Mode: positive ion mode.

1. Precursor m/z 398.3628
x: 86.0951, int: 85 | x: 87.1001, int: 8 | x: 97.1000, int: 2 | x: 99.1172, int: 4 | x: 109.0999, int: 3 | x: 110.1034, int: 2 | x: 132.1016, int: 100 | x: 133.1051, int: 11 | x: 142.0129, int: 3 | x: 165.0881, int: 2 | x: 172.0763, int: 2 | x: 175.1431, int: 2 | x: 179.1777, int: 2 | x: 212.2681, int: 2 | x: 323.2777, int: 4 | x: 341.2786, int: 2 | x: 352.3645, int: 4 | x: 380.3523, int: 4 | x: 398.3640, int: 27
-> C24H48NO3+; most likely C24H47NO3 as [M+H]+. No structure assigned. A better scan would help confirm this. tR 486 s.
Annotated peaks: m/z 99.1172 C7H15+; m/z 132.1016 C6H14NO2+; m/z 398.3640 C24H48NO3+ (precursor)
Possible structures for C24H47NO3 [M+H]+ (probability): 4-methyl-2-(octadecanoylamino)pentanoic acid, CCCCCCCCCCCCCCCCCC(=O)NC(CC(C)C)C(=O)O (0.28); 2-(octadecanoylamino)hexanoic acid, CCCCCCCCCCCCCCCCCC(=O)NC(CCCC)C(=O)O (0.16); other (0.56)

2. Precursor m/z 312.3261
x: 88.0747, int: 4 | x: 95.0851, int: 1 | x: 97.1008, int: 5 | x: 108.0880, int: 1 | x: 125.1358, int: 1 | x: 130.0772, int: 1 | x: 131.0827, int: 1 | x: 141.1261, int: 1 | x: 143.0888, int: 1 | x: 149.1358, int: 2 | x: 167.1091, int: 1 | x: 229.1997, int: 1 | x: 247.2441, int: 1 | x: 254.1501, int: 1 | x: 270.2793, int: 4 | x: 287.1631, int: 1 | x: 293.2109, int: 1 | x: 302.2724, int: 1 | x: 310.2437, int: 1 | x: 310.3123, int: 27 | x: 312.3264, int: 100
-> Ion formula C20H42NO+; adduct and structure open. A better scan would help confirm this. tR 488 s.

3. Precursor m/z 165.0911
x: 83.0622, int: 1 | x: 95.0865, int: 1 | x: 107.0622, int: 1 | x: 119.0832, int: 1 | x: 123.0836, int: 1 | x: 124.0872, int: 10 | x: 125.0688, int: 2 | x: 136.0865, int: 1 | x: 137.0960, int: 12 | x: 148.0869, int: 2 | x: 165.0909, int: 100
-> C10H13O2+; most likely C10H12O2 as [M+H]+. No structure assigned. tR 489 s.
Annotated peaks: m/z 137.0960 C9H13O+; m/z 165.0909 C10H13O2+ (precursor)

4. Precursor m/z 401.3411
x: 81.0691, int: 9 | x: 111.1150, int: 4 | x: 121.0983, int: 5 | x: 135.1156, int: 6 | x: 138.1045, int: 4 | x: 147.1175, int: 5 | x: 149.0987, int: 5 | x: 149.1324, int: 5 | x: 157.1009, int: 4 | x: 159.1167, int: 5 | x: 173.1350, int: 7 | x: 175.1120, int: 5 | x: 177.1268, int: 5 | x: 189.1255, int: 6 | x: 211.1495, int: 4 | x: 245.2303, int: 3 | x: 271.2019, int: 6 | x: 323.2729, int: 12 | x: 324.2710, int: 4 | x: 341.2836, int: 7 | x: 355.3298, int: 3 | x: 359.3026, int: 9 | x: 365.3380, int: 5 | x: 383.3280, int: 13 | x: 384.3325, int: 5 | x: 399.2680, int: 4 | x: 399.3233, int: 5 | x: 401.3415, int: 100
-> Ion formula C27H45O2+; adduct and structure open. tR 489 s.

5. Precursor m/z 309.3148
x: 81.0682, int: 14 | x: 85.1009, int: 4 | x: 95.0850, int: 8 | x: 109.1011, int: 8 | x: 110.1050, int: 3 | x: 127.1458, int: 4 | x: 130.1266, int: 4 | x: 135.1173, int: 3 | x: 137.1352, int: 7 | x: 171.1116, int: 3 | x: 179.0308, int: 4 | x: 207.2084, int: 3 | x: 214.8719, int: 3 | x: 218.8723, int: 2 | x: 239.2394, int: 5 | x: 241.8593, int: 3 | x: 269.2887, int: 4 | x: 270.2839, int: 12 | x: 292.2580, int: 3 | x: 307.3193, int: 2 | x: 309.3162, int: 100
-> Ion formula C21H41O+; adduct and structure open. A better scan would help confirm this. tR 490 s.

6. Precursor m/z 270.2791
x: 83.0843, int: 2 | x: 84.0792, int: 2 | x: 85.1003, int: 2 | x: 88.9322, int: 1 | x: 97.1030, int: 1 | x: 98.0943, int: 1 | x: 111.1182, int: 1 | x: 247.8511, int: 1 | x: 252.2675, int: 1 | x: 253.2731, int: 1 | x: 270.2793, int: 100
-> Ion formula C17H36NO+; adduct and structure open. A better scan would help confirm this. tR 491 s.

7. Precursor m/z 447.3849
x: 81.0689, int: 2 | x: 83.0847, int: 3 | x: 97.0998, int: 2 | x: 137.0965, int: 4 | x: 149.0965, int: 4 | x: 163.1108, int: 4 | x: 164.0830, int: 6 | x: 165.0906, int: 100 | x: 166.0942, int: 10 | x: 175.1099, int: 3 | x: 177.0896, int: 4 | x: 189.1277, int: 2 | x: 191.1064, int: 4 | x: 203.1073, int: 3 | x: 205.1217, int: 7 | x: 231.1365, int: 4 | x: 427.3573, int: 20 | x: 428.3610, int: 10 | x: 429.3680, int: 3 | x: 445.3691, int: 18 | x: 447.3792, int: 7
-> [M+H]+ of C29H50O3; a weak lead is Cc1c(C)c2c(c(C)c1O)CCC(C)(CCCC(C)CC(O)CC(C)CCCC(C)C)O2 or something close to it. Class: Prenol lipids. tR 491 s.
Annotated peaks: m/z 137.0965 C9H13O+; m/z 165.0906 C10H13O2+; m/z 191.1064 C12H15O2+; m/z 205.1217 C13H17O2+; m/z 447.3792 C29H51O3+ (precursor)
Possible structures for C29H50O3 [M+H]+ (probability): 13-hydroxy-alpha-tocopherol, Cc1c(C)c2c(c(C)c1O)CCC(C)(CCCC(C)CCCC(C)CCCC(C)CO)O2 (0.30); Cc1c(C)c2c(c(C)c1O)CCC(C)(CCCC(C)CC(O)CC(C)CCCC(C)C)O2 (0.11); Cc1c(C)c2c(c(C)c1O)CCC(C)(CCCC(C)CCCC(C)CCCC(C)(C)O)O2 (0.06); Tocopherylquinone, CC1=C(C)C(=O)C(CCC(C)(O)CCCC(C)CCCC(C)CCCC(C)C)=C(C)C1=O (0.03); other (0.50)

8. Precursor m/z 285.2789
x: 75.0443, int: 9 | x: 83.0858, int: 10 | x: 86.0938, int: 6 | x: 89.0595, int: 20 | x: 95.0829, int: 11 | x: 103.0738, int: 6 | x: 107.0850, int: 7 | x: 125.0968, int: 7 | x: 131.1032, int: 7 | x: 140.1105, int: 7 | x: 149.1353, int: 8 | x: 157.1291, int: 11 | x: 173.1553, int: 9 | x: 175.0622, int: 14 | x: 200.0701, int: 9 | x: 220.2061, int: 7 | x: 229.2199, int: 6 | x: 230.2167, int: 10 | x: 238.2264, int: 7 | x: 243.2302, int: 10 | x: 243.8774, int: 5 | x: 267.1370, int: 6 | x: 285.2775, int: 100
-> C18H37O2+; most likely C18H36O2 as [M+H]+. No structure assigned. tR 493 s.

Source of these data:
Source: Homo sapiens
MS platform: maXis impact HD
Study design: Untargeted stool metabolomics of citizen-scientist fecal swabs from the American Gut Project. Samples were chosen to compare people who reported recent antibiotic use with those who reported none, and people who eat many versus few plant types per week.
Extract: 90% ethanol-water
Method: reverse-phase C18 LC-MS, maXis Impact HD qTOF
Material: stool (fecal swab)
Title: American Gut Phase 1 - Metabolomics
